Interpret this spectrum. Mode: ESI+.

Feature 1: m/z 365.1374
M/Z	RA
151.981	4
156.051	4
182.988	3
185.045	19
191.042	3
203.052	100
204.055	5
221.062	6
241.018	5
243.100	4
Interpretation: Tentative composition C20H22NaO5+. Another ion of the same compound would help confirm this. Some main peaks are unassigned, so the spectrum may be mixed. Elutes at 1.3 min.

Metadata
Source given for the study: Colostethus panamansis
MS platform: maXis
Sample: extract: ethyl acetate; setting: ventral skin; medium: R2A broth
Title: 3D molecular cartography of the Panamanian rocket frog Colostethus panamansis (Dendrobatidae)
